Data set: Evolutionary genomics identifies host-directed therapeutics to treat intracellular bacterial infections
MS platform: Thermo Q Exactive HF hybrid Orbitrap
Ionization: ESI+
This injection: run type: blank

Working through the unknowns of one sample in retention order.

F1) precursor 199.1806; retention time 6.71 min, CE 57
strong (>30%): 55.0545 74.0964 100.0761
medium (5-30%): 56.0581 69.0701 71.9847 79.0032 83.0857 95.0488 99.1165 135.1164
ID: Formula candidates: C11H23N2O+ 0.93. If right, neutral C11H22N2O, [M+H]+. Assuming C11H23N2O+: peaks explained: 135.1164 C10H15+, 100.0761 C5H10NO+, 99.1165 C7H15+, 95.0488 C6H7O+, 83.0857 C6H11+, 74.0964 C4H12N+, 69.0701 C5H9+, 55.0545 C4H7+. The spectrum may be mixed.

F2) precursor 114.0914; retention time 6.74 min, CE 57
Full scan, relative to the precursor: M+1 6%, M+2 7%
strong (>30%): 114.0914 [C6H12NO+ (precursor)]
medium (5-30%): 69.0698 [C5H9+ (CH3NO lost)] 79.0546 [C6H7+ (H2O + NH3 lost)]
weak (<5%): 68.0494 [C4H6N+ (C2H6O lost)] 90.9382 99.9290 104.9001
ID: Ion formula C6H12NO+; adduct and structure open.
Ranked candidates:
  0.22 Leucine, CC(C)CC(N)C(=O)O as [M+H-H2O]+
  0.06 Caprolactam, OC1=NCCCCC1 as [M+H]+
  0.72 none of these

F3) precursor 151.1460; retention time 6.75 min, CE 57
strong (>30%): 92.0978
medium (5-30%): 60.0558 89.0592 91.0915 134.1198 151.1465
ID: Losses from the precursor: NH3 to 134.1198.

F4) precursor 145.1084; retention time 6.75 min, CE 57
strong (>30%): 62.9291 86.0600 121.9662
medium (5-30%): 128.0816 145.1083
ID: Tentatively 4-guanidinobutanamide, NC(=O)CCCN=C(N)N (C5H12N4O, [M+H]+). Some main peaks are unassigned, so the spectrum may be mixed. The spectrum may be mixed.

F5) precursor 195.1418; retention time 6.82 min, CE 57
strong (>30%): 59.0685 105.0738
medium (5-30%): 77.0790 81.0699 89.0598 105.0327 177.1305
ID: Not annotated. The spectrum may be mixed.

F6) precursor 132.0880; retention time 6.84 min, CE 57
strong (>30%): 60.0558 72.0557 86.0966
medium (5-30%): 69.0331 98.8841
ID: Likely formula C3H9N5O ([M+H]+, ion C3H10N5O+). The spectrum may be mixed.
Ranked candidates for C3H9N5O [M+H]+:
  0.44 (diaminomethylideneamino)methylurea, NC(=O)NCN=C(N)N
  0.03 N=C(N)N(CO)C(=N)N (in silico)
  0.53 none of these

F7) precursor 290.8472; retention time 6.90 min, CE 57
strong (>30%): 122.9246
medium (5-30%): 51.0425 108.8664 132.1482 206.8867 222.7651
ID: Likely inorganic or metal-containing ion.

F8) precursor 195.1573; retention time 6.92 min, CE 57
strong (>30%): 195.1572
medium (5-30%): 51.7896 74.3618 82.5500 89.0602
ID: Ion formula C12H20NO+; adduct and structure open. The selected precursor is its M+1 isotope peak. The spectrum may be mixed.

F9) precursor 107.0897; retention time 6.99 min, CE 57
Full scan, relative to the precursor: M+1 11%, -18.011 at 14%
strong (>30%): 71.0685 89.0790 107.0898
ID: Ion formula probably C4H12NO2+. The selected precursor is its M+1 isotope peak.

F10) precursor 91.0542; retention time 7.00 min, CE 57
strong (>30%): 91.0544 [C7H7+ (precursor)]
medium (5-30%): 65.0386 [C5H5+ (C2H2 lost)] 80.3019
ID: Ion formula C7H7+; adduct and structure open. Possibly formed in the source.

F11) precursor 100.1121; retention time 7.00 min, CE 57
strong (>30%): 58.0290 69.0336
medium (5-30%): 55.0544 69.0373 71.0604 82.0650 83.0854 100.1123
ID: Ion formula C6H14N+; adduct and structure open. The spectrum may be mixed.

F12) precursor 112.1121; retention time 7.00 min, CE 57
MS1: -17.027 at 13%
strong (>30%): 95.0856 [C7H11+ (NH3 lost)] 112.1124 [C7H14N+ (precursor)]
medium (5-30%): 53.5468 60.2448 61.6588
ID: Ion formula C7H14N+; adduct and structure open. This scan alone may not settle the call.

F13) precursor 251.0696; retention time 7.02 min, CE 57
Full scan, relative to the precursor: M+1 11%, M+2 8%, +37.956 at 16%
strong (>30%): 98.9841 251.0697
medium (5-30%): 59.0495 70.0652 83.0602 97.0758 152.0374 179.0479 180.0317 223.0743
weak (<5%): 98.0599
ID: Losses from the precursor: CO to 223.0743. Low-mass fragments fit 98.0599 C5H8NO+, 97.0758 C5H9N2+, 83.0602 C4H7N2+, 70.0652 C4H8N+, 59.0495 C3H7O+. Commonly read as 70.0652 (proline immonium), though other structures fit.

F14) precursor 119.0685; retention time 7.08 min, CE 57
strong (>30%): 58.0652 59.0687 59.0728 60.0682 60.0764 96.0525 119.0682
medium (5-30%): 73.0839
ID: Ion formula C8H8N+; adduct and structure open. The selected precursor is its M+1 isotope peak. The spectrum may be mixed.

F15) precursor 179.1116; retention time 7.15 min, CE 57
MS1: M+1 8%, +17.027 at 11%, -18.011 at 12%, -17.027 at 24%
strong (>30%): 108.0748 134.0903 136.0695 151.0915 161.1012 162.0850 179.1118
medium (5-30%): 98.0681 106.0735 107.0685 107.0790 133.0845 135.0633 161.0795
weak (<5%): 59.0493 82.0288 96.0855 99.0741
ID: Losses from the precursor: NH3 to 162.0850, H2O to 161.1012, CH3NO to 134.0903.

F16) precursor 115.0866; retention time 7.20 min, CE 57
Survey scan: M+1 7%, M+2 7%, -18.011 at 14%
strong (>30%): 70.0652 [C4H8N+ (CH3NO lost)]
medium (5-30%): 115.0866 [C5H11N2O+ (precursor)]
weak (<5%): 59.4049
ID: Ion formula C5H11N2O+; adduct and structure open. Likely class: Carboxylic acids and derivatives. This scan alone may not settle the call.
Ranked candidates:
  0.31 3-aminopiperidin-2-one, NC1CCCNC1=O as [M+H]+
  0.25 Ornithine, NCCCC(N)C(=O)O as [M+H-H2O]+
  0.06 prolinamide, NC(=O)C1CCCN1 as [M+H]+
  0.38 none of these

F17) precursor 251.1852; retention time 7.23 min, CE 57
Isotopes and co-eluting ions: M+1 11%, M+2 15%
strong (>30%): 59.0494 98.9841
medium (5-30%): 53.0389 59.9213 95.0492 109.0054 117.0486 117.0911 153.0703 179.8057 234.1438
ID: Likely formula C12H26O5 ([M+H]+, ion C12H27O5+). Some main peaks are unassigned, so the spectrum may be mixed.

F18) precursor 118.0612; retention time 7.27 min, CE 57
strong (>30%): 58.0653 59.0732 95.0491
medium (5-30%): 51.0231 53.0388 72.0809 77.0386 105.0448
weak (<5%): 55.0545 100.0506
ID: Likely formula C3H7N3O2 ([M+H]+, ion C3H8N3O2+). The spectrum may be mixed.

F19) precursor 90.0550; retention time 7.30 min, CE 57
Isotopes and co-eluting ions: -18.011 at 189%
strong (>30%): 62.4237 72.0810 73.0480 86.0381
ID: Ion formula probably C3H8NO2+. Some main peaks are unassigned, so the spectrum may be mixed.

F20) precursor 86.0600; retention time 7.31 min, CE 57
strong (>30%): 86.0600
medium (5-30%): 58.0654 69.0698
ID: Likely formula C4H7NO ([M+H]+, ion C4H8NO+). The spectrum may be mixed.

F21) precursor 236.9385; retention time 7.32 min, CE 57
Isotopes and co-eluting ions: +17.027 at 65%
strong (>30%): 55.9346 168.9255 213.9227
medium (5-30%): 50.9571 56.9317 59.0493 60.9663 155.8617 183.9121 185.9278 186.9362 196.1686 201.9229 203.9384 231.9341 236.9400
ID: Likely inorganic or metal-containing ion.

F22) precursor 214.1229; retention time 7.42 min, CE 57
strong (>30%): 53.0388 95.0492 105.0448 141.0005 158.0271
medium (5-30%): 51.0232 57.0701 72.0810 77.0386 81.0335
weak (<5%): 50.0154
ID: Low-mass fragments fit 95.0492 C6H7O+, 81.0335 C5H5O+, 77.0386 C6H5+, 53.0388 C4H5+, 51.0232 C4H3+. The spectrum may be mixed.

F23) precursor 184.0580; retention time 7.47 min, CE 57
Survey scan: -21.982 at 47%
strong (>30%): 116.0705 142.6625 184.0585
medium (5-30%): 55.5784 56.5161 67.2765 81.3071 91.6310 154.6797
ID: Ion formula C6H11NNaO4+; adduct and structure open. Another ion of the same compound would help confirm this. Some main peaks are unassigned, so the spectrum may be mixed.

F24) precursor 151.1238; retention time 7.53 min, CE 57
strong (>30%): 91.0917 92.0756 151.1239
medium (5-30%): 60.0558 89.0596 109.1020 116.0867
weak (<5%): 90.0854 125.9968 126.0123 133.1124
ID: Losses from the precursor: H2O + NH3 to 116.0867.

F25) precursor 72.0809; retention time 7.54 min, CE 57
strong (>30%): 55.0545 [C4H7+ (NH3 lost)] 72.0809 [C4H10N+ (precursor)]
medium (5-30%): 57.0576
ID: Likely formula C4H9N ([M+H]+, ion C4H10N+). The spectrum may be mixed.
Ranked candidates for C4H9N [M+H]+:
  0.10 Pyrrolidine, C1CCNC1
  0.03 but-1-en-2-amine, C=C(N)CC
  0.87 none of these
